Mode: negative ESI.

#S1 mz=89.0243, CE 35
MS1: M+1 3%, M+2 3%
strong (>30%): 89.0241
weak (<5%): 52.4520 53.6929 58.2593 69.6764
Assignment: Tentative composition C3H5O3-. A better scan would help confirm this. Elutes at 12.1 min.

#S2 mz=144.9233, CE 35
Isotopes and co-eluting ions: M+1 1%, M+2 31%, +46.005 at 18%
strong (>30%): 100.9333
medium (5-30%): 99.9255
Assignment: Likely inorganic or metal-containing ion. Confidence 0.80. Elutes at 12.1 min.

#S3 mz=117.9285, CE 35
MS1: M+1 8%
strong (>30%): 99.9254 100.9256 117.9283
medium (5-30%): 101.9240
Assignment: Likely inorganic or metal-containing ion. A better scan would help confirm this. Confidence 0.78. Elutes at 12.1 min.

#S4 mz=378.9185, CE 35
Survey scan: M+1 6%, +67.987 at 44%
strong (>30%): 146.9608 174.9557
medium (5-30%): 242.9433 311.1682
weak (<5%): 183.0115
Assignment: Likely inorganic or metal-containing ion. Confidence 0.80. Elutes at 12.1 min.

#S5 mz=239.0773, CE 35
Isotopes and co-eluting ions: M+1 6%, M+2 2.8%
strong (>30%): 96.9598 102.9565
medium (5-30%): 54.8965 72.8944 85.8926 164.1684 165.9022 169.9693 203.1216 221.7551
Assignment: Tentative composition C8H15O8-. A better scan would help confirm this. Some main peaks are unassigned, so the spectrum may be mixed. Elutes at 12.1 min.

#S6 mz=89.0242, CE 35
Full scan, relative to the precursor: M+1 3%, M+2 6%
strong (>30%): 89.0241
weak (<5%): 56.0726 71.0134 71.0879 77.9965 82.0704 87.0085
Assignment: Tentative composition C3H5O3-. Elutes at 12.2 min.

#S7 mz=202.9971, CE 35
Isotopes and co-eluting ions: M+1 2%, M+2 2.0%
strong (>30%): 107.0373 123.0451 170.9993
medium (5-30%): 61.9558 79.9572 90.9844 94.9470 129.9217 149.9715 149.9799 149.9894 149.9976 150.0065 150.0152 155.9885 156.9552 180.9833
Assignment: Neutral losses: C2H6O to 156.9552. Elutes at 12.2 min.

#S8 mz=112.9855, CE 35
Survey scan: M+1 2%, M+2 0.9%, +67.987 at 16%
strong (>30%): 68.9954 [CF3- (loss of CO2)]
medium (5-30%): 84.9904 [CF3O- (loss of CO)]
Assignment: [M-H]- of C2HF3O2, probably Trifluoroacetic acid, O=C(O)C(F)(F)F. Likely class: Carboxylic acids and derivatives. Confidence 0.81. Elutes at 12.2 min.
Structure candidates for C2HF3O2 [M-H]-, most likely first: Trifluoroacetic acid, O=C(O)C(F)(F)F (0.81); other (0.19)

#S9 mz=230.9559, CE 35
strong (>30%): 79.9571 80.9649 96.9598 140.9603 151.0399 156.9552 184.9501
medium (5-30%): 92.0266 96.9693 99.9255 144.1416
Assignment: Likely inorganic or metal-containing ion. Confidence 0.80. The spectrum may be mixed. Elutes at 12.2 min.

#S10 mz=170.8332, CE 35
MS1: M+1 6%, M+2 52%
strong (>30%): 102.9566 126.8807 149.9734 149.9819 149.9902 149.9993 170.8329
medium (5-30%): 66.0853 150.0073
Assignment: Likely inorganic or metal-containing ion. Confidence 0.80. Elutes at 12.2 min.

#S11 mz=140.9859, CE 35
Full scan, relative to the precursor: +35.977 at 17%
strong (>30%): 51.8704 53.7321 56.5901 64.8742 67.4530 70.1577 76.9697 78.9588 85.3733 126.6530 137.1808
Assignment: Likely inorganic or metal-containing ion. A better scan would help confirm this. Confidence 0.78. Elutes at 12.3 min.

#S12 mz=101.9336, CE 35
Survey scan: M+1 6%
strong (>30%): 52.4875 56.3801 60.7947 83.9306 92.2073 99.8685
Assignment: Likely inorganic or metal-containing ion. A better scan would help confirm this. Confidence 0.78. Elutes at 12.3 min.

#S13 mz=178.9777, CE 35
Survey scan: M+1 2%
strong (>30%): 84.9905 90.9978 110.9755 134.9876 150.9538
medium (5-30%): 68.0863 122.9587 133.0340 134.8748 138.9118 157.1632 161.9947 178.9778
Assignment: Likely inorganic or metal-containing ion. Confidence 0.80. Elutes at 12.3 min.

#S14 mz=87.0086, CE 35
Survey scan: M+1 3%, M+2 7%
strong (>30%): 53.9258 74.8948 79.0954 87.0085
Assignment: Composition C3H3O3-; not identified further. May be an in-source fragment. Some main peaks are unassigned, so the spectrum may be mixed. Elutes at 12.3 min.

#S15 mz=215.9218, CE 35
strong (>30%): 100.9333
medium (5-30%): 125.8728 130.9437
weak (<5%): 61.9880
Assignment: Likely inorganic or metal-containing ion. Confidence 0.80. Elutes at 12.3 min.

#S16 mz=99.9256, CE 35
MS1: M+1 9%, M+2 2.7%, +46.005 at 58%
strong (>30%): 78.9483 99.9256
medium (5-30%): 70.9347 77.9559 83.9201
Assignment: Likely inorganic or metal-containing ion. Confidence 0.65. Elutes at 12.3 min.

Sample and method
Organism or sample type: Homo sapiens
Instrument: Thermo Fusion Tribrid Orbitrap
Preparation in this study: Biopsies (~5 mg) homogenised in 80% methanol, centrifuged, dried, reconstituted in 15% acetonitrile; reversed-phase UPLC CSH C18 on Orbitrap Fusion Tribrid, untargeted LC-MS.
Sample metadata: clinical group: non-IBD control; treatment: none (non-IBD control); material: colon biopsy; chromatography: Reversed phase; ACQUITY UPLC CSH C18 (100 x 1 mm, 1.7 um); factor: Control
Data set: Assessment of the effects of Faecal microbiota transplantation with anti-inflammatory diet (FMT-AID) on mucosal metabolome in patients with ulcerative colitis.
